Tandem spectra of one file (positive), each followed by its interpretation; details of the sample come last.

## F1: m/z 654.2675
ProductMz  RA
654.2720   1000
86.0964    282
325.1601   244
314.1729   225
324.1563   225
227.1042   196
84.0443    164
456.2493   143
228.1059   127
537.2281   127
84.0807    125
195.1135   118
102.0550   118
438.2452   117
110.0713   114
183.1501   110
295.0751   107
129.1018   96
Low-mass fragments fit 110.0713 C5H8N3+, 102.0550 C4H8NO2+, 86.0964 C5H12N+, 84.0807 C5H10N+, 84.0443 C4H6NO+. Possible markers: 110.0713 (histidine immonium), 86.0964 (leucine or isoleucine immonium), 84.0807 (lysine or pipecolate immonium). Elutes at 3.0 min.

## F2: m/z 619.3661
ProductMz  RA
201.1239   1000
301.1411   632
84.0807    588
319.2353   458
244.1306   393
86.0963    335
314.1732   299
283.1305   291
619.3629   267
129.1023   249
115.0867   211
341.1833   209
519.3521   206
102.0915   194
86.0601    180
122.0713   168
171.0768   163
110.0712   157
Tentative composition C27H51N6O10+. (p = 0.57). Elutes at 3.2 min.
Assigned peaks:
  84.0807 C5H10N+
  86.0601 C4H8NO+
  86.0963 C5H12N+
  102.0915 C5H12NO+
  110.0712 C5H8N3+
  115.0867 C5H11N2O+
  122.0713 C6H8N3+
  129.1023 C6H13N2O+
  171.0768 C7H11N2O3+
  201.1239 C9H17N2O3+
  283.1305 C14H15N6O+
  301.1411 C14H17N6O2+
  619.3629 C27H51N6O10+ (precursor)
Possible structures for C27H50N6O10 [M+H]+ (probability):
  Desferrioxamine G1, NCCCCCN(O)C(=O)CCC(O)=NCCCCCN(O)C(=O)CCC(O)=NCCCCCN(O)C(=O)CCC(=O)O: 0.30
  CC(=O)N(O)CCCCCNC(=O)CCC(=O)N(O)CCCCCN(O)C(=O)CCC(=O)NCCCCCN(O)C(C)=O: 0.04
  not listed: 0.66

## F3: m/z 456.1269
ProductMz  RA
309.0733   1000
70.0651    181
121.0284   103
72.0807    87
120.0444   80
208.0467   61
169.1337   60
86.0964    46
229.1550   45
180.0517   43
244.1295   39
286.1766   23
Tentatively Nc1nc2nc(C(=O)Nc3ccc(C(=O)NC(CCC(=O)O)C(=O)O)cc3)cnc2c(=O)[nH]1 or a related isomer (C19H17N7O7, [M+H]+). Class: Carboxylic acids and derivatives. (p = 0.50). Elutes at 3.2 min.
Assigned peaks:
  70.0651 C4H8N+
  72.0807 C4H10N+
  120.0444 C7H6NO+
  121.0284 C7H5O2+
  180.0517 C6H6N5O2+
  208.0467 C7H6N5O3+
  309.0733 C14H9N6O3+
Possible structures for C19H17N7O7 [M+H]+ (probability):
  Nc1nc2nc(C(=O)Nc3ccc(C(=O)NC(CCC(=O)O)C(=O)O)cc3)cnc2c(=O)[nH]1: 0.31
  Nc1nc2ncc(C(=O)Nc3ccc(C(=O)NC(CCC(=O)O)C(=O)O)cc3)nc2c(=O)[nH]1: 0.21
  not listed: 0.48

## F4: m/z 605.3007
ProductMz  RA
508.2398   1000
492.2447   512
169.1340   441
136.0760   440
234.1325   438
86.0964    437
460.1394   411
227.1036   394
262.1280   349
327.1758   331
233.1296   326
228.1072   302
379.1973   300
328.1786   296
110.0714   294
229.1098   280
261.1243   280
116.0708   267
Tentatively beta-casochemotide-1, CC(C)C(NC(=O)C1CCCN1C(=O)C(N)Cc1ccc(O)cc1)C(=O)NC(CCC(=O)O)C(=O)N1CCCC1C(=O)O or a related isomer (C29H41N5O9, [M+H]+). The selected precursor is its M+1 isotope peak. (p = 0.63). Elutes at 3.2 min.

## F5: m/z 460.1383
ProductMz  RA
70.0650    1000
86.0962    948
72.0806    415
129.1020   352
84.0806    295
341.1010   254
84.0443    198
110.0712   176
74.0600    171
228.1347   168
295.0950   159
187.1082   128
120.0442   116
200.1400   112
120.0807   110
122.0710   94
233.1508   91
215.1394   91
Low-mass fragments fit 129.1020 C6H13N2O+, 122.0710 C6H8N3+, 120.0807 C8H10N+, 110.0712 C5H8N3+, 86.0962 C5H12N+, 84.0806 C5H10N+, 84.0443 C4H6NO+, 74.0600 C3H8NO+, 72.0806 C4H10N+, 70.0650 C4H8N+. Possible markers: 110.0712 (histidine immonium), 86.0962 (leucine or isoleucine immonium), 84.0806 (lysine or pipecolate immonium). Elutes at 3.3 min.

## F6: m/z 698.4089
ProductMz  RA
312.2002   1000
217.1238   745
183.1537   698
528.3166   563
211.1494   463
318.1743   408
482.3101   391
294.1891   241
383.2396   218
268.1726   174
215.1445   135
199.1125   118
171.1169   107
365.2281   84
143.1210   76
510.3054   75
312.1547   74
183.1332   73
C32H56N7O10+; most likely C32H55N7O10 as [M+H]+. No structure assigned. This scan alone may not settle the call. (p = 0.89). Elutes at 3.3 min.
Assigned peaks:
  171.1169 C13H15+
  199.1125 C14H15O+
  268.1726 C7H22N7O4+
  294.1891 C9H24N7O4+
  312.1547 C14H22N3O5+
  318.1743 C7H24N7O7+
  528.3166 C27H46NO9+

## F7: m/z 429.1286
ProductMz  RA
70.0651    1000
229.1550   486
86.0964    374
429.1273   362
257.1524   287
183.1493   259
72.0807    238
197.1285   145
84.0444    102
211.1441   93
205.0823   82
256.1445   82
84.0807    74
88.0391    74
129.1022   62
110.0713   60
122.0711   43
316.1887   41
Low-mass fragments fit 129.1022 C6H13N2O+, 110.0713 C5H8N3+, 88.0391 C3H6NO2+, 86.0964 C5H12N+, 84.0807 C5H10N+, 84.0444 C4H6NO+, 72.0807 C4H10N+, 70.0651 C4H8N+. Possible markers: 86.0964 (leucine or isoleucine immonium), 70.0651 (proline immonium). Elutes at 3.4 min.

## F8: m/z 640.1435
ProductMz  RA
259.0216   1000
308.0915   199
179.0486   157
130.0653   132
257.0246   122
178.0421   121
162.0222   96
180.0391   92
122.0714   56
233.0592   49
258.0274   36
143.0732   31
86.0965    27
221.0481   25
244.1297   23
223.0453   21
Candidate ion formulas, none certain: C30H30N3O9S2+, score 0.09. Low-mass fragments fit 130.0653 C9H8N+, 122.0714 C6H8N3+. Elutes at 3.4 min.

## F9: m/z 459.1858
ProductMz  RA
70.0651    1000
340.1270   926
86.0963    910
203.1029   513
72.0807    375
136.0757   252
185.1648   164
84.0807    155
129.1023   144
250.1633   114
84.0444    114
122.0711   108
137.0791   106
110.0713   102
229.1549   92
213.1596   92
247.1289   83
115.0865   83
Low-mass fragments fit 136.0757 C8H10NO+, 129.1023 C6H13N2O+, 122.0711 C6H8N3+, 115.0865 C5H11N2O+, 110.0713 C5H8N3+, 86.0963 C5H12N+, 84.0807 C5H10N+, 84.0444 C4H6NO+, 72.0807 C4H10N+, 70.0651 C4H8N+. Possible markers: 136.0757 (tyrosine immonium), 86.0963 (leucine or isoleucine immonium), 84.0807 (lysine or pipecolate immonium). Elutes at 3.4 min.

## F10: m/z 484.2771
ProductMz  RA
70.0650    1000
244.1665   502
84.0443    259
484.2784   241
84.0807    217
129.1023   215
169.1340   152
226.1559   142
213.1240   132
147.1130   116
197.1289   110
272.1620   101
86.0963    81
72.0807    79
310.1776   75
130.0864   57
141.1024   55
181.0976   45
Candidate ion formulas, none certain: C22H38N5O7+, score 0.35. Low-mass fragments fit 169.1340 C9H17N2O+, 147.1130 C6H15N2O2+, 141.1024 C7H13N2O+, 130.0864 C6H12NO2+, 129.1023 C6H13N2O+, 86.0963 C5H12N+, 84.0807 C5H10N+, 84.0443 C4H6NO+, 72.0807 C4H10N+, 70.0650 C4H8N+. Possible markers: 84.0807 (lysine or pipecolate immonium), 84.0443 (glutamate or glutamine fragment), 70.0650 (proline immonium). Elutes at 3.6 min.

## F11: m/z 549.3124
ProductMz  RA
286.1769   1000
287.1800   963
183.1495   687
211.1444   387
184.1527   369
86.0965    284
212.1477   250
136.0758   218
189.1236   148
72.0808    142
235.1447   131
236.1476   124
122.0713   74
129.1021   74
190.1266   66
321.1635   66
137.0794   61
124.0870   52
C27H42N5O7+; most likely C27H41N5O7 as [M+H]+. No structure assigned. Class: Polypeptides. The selected precursor is its M+1 isotope peak. (p = 0.90). Elutes at 3.7 min.

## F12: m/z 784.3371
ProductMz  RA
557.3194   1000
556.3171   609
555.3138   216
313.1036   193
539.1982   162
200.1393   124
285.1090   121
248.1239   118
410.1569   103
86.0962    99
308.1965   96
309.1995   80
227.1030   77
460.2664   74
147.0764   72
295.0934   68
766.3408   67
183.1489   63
Low-mass fragments fit 147.0764 C5H11N2O3+, 86.0962 C5H12N+. Elutes at 3.7 min.

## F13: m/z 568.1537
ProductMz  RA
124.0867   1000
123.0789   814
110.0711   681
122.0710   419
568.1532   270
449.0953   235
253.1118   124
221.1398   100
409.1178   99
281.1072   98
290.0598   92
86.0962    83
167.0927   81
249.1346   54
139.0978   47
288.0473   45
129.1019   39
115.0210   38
Low-mass fragments fit 167.0927 C7H11N4O+, 124.0867 C6H10N3+, 122.0710 C6H8N3+, 110.0711 C5H8N3+, 86.0962 C5H12N+. Possible markers: 110.0711 (histidine immonium). Elutes at 3.8 min.

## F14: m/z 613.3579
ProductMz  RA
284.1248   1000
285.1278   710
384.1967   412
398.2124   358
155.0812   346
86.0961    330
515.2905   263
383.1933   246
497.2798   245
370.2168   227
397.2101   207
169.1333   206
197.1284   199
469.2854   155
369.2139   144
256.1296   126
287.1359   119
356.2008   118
C28H49N6O9+; most likely C28H48N6O9 as [M+H]+. No structure assigned. This scan alone may not settle the call. (p = 0.86). Elutes at 3.8 min.
Assigned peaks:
  86.0961 C5H12N+
  155.0812 C7H11N2O2+
  169.1333 C9H17N2O+
  197.1284 C10H17N2O2+
  256.1296 C11H18N3O4+
  284.1248 C12H18N3O5+
  285.1278 C21H17O+
  287.1359 C11H19N4O5+
  369.2139 C17H29N4O5+
  383.1933 C17H27N4O6+
  384.1967 C14H30N3O9+
  397.2101 C20H31NO7+•
  398.2124 C15H32N3O9+
  469.2854 C19H41N4O9+

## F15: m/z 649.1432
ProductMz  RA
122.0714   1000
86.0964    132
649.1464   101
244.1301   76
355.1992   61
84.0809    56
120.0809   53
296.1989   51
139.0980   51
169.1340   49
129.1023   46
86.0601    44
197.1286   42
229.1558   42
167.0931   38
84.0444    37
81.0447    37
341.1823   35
Low-mass fragments fit 139.0980 C6H11N4+, 122.0714 C6H8N3+, 120.0809 C8H10N+, 86.0964 C5H12N+, 84.0809 C5H10N+. Elutes at 3.8 min.

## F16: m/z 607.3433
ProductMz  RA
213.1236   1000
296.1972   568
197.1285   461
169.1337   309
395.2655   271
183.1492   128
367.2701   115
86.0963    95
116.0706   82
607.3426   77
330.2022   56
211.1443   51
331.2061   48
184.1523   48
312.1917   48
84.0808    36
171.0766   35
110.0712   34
C27H48N6NaO8+; most likely C27H48N6O8 as [M+Na]+. No structure assigned. Class: Macrolactams. This scan alone may not settle the call. (p = 0.89). Elutes at 3.9 min.
Assigned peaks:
  86.0963 C5H12N+
  116.0706 C5H10NO2+
  169.1337 C9H17N2O+
  183.1492 C10H19N2O+
  197.1285 C10H17N2O2+
  211.1443 C11H19N2O2+
  213.1236 C10H17N2O3+
  312.1917 C15H26N3O4+
  330.2022 C15H28N3O5+
  607.3426 C27H48N6NaO8+ (precursor)
Possible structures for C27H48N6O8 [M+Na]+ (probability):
  dehydroxynocardamine, O=C1CCC(O)=NCCCCCN=C(O)CCC(O)=NCCCCCN(O)C(=O)CCC(O)=NCCCCCN1O: 0.26
  not listed: 0.74

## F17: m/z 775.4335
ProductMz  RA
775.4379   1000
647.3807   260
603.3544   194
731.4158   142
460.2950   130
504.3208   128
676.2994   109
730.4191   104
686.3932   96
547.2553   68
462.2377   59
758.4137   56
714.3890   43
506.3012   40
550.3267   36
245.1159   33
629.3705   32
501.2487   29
Unassigned. Elutes at 4.1 min.

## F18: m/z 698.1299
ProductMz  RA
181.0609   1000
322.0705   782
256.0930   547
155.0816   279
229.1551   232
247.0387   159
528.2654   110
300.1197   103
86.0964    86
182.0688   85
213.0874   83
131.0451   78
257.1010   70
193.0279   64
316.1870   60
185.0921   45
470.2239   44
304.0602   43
Candidate ion formulas, none certain: C20H33N3O22P+, score 0.09. Low-mass fragments fit 155.0816 C7H11N2O2+, 86.0964 C5H12N+. Elutes at 4.2 min.

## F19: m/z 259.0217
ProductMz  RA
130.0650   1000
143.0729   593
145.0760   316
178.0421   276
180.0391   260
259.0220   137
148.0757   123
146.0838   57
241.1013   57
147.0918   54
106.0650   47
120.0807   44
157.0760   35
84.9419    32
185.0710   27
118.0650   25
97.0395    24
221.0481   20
Not annotated. Elutes at 4.2 min.

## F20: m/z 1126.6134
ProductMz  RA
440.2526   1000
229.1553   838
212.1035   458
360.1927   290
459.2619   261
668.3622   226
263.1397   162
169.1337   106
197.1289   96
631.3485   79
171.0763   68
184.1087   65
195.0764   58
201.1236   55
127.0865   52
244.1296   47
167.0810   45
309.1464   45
Low-mass fragments fit 171.0763 C7H11N2O3+, 169.1337 C9H17N2O+, 127.0865 C6H11N2O+. Elutes at 4.2 min.

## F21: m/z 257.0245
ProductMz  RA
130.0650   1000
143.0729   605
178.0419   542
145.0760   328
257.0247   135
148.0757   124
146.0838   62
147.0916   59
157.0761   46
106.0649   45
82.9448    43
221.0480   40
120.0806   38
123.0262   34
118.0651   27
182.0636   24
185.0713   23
Tentative composition C11H11Cl2N2O+. (p = 0.84). Elutes at 4.3 min.
Assigned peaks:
  82.9448 CHCl2+
  106.0649 C7H8N+
  130.0650 C9H8N+
  143.0729 C10H9N+•
  145.0760 C9H9N2+
  147.0916 C9H11N2+
  148.0757 C9H10NO+
  157.0761 C10H9N2+ loss of CH2Cl2O
  178.0419 C10H9ClN+ loss of CH2ClNO
  221.0480 C11H10ClN2O+ loss of HCl
  257.0247 C11H11Cl2N2O+ (precursor)

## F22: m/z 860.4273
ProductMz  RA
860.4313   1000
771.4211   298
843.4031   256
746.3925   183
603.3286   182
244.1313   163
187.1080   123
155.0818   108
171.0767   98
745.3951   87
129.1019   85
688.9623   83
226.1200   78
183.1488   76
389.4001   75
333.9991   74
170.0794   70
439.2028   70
C41H59N9NaO10+; most likely C41H59N9O10 as [M+Na]+. No structure assigned. Class: Peptidomimetics. This scan alone may not settle the call. (p = 0.86). Elutes at 4.4 min.
Assigned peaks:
  129.1019 C6H13N2O+
  155.0818 C7H11N2O2+
  171.0767 C7H11N2O3+
  183.1488 C10H19N2O+
  187.1080 C8H15N2O3+
  226.1200 C13H17NNaO+
  745.3951 C40H53N6O8+
  746.3925 C33H55N8NaO10+•
  771.4211 C41H55N8O7+ loss of H4NNaO3
  843.4031 C41H56N8NaO10+ loss of NH3
  860.4313 C41H59N9NaO10+ (precursor)
Possible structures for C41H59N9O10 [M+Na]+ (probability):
  CCC(C)C(NC(=O)C1CCCN1C(=O)CNC(=O)C1CCCN1C(=O)C(Cc1ccccc1)NC(=O)C1CCCN1)C(=O)N1CCCC1C(=O)NC(CC(N)=O)C(=O)O: 0.18
  CC(C)CC(NC(=O)C1CCCN1C(=O)CNC(=O)C1CCCN1C(=O)C(Cc1ccccc1)NC(=O)C1CCCN1)C(=O)N1CCCC1C(=O)NC(CC(N)=O)C(=O)O (in silico): 0.07
  not listed: 0.75

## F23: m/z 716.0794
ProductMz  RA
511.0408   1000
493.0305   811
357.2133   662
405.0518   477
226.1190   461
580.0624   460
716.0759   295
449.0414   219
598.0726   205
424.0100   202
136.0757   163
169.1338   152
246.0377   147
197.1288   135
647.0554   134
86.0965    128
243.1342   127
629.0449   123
Low-mass fragments fit 169.1338 C9H17N2O+, 136.0757 C8H10NO+, 86.0965 C5H12N+. Possible markers: 136.0757 (tyrosine immonium). Elutes at 4.4 min.

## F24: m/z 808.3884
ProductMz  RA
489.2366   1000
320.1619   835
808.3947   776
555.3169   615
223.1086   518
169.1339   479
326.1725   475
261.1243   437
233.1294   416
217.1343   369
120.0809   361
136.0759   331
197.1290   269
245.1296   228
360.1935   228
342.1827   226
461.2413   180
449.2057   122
Low-mass fragments fit 169.1339 C9H17N2O+, 136.0759 C8H10NO+, 120.0809 C8H10N+. Possible markers: 136.0759 (tyrosine immonium), 120.0809 (phenylalanine immonium). Elutes at 4.5 min.

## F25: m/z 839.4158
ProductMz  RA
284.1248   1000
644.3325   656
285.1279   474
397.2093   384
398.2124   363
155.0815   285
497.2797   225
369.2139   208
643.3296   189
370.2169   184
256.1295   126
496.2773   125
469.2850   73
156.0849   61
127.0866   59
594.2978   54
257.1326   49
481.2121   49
Low-mass fragments fit 155.0815 C7H11N2O2+, 127.0866 C6H11N2O+. Elutes at 4.5 min.

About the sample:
Organism: Escherichia coli
Acquired on: Orbitrap ID-X
Preparation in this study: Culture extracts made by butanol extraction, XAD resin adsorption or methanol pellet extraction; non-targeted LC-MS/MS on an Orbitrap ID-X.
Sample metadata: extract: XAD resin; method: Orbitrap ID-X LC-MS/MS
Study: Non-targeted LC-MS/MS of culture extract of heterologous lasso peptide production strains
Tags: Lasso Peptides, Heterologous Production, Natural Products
